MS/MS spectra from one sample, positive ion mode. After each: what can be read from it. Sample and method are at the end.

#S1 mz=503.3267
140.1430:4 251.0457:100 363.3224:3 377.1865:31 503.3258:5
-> Best ion formula, uncertain: C30H48O4P+. Likely class: Organic phosphoric acids and derivatives. Confidence 0.68. tR 28.2 min.
Assigned peaks: m/z 251.0457 C12H12O4P+; m/z 377.1865 C21H30O4P+ (loss of C9H18); m/z 503.3258 C30H48O4P+ precursor
Chance of each structure for C30H47O4P [M+H]+: bis(4-nonylphenyl) hydrogen phosphate, CCCCCCCCCc1ccc(OP(=O)(O)Oc2ccc(CCCCCCCCC)cc2)cc1, p=0.46; dinonyl (2-phenylphenyl) phosphate, CCCCCCCCCOP(=O)(OCCCCCCCCC)Oc1ccccc1-c1ccccc1, p=0.04; bis[4-(6-methyloctan-3-yl)phenyl] hydrogen phosphate, CCC(C)CCC(CC)c1ccc(OP(=O)(O)Oc2ccc(C(CC)CCC(C)CC)cc2)cc1, p=0.03; none of these, p=0.47

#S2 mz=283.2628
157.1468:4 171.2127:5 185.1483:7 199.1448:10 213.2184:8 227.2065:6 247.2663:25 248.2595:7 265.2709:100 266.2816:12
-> Best ion formula, uncertain: C18H35O2+. Some main peaks are unassigned, so the spectrum may be mixed. tR 28.2 min.

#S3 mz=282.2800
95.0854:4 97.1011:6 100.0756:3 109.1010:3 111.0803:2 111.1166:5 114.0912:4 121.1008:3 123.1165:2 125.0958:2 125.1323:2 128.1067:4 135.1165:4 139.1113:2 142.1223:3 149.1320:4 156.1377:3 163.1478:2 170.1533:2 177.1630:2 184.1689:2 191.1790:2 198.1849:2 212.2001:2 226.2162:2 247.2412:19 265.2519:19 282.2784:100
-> Tentatively the lipid FA 18:1 amide (C18H35NO, [M+H]+). Confidence 0.61. tR 28.3 min.
Assigned peaks: m/z 95.0854 C7H11+ (loss of C11H25NO); m/z 97.1011 C7H13+ (loss of C11H23NO); m/z 100.0756 C5H10NO+ (loss of C13H26); m/z 109.1010 C8H13+ (loss of C10H23NO); m/z 111.0803 C7H11O+ (loss of C11H25N); m/z 111.1166 C8H15+ (loss of C10H21NO); m/z 114.0912 C6H12NO+ (loss of C12H24); m/z 121.1008 C9H13+ (loss of C9H23NO); m/z 123.1165 C9H15+ (loss of C9H21NO); m/z 125.0958 C8H13O+ (loss of C10H23N); m/z 125.1323 C9H17+ (loss of C9H19NO); m/z 128.1067 C7H14NO+ (loss of C11H22); m/z 135.1165 C10H15+ (loss of C8H21NO); m/z 139.1113 C9H15O+ (loss of C9H21N); m/z 142.1223 C8H16NO+ (loss of C10H20); m/z 149.1320 C11H17+ (loss of C7H19NO); m/z 156.1377 C9H18NO+ (loss of C9H18); m/z 170.1533 C10H20NO+ (loss of C8H16); m/z 184.1689 C11H22NO+ (loss of C7H14); m/z 198.1849 C12H24NO+ (loss of C6H12); m/z 212.2001 C13H26NO+ (loss of C5H10); m/z 226.2162 C14H28NO+ (loss of C4H8); m/z 247.2412 C18H31+ (loss of H2O + NH3); m/z 265.2519 C18H33O+ (loss of NH3); m/z 282.2784 C18H36NO+ precursor

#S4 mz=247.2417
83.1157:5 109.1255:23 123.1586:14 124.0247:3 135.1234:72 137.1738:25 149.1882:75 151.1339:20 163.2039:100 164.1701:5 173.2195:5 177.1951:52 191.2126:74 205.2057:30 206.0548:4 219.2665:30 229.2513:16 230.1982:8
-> Composition C18H31+; not identified further. A better scan would help confirm this. Some main peaks are unassigned, so the spectrum may be mixed. tR 28.3 min.

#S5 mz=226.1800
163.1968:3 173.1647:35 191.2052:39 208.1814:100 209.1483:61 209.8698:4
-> Best ion formula, uncertain: C13H24NO2+. A better scan would help confirm this. Some main peaks are unassigned, so the spectrum may be mixed. tR 28.4 min.

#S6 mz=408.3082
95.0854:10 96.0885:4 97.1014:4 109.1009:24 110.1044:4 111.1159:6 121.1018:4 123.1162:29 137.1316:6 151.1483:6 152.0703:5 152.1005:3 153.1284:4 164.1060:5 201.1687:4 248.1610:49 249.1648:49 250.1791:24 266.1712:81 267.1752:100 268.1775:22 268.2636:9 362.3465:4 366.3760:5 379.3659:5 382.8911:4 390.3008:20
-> By mass alone: 151.1483 C11H19+, 137.1316 C10H17+, 123.1162 C9H15+, 111.1159 C8H15+, 109.1009 C8H13+, 95.0854 C7H11+. No confident formula. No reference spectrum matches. tR 28.4 min.

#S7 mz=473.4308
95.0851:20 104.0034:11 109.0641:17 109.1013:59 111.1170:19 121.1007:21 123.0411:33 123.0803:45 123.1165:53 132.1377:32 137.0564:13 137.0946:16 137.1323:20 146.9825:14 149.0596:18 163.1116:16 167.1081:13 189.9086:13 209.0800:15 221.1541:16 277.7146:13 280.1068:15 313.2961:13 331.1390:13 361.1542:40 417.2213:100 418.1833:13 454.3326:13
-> By mass alone: 137.1323 C10H17+, 132.1377 C7H18NO+, 123.1165 C9H15+, 121.1007 C9H13+, 111.1170 C8H15+, 109.1013 C8H13+, 95.0851 C7H11+. No confident formula. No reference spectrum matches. tR 28.5 min.

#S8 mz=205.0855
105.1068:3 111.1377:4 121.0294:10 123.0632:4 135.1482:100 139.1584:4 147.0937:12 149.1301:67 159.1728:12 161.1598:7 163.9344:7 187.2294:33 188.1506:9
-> Composition C12H13O3+; not identified further. A better scan would help confirm this. Some main peaks are unassigned, so the spectrum may be mixed. tR 28.7 min.

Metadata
Species: Homo sapiens
Mass spectrometer: LTQ Orbitrap Velos
Study design: Lipidomics of primary human lung fibroblasts infected with recombinant MERS coronavirus (icMERS-CoV) or mock-infected, sampled over a 0 to 48 h time course. The design aims to capture host lipid responses to infection.
This injection: treatment: icMERS-CoV infection; material: primary lung fibroblasts; method: lipidomics LC-MS/MS, HSST3 column, positive mode; time: 24 h
Dataset: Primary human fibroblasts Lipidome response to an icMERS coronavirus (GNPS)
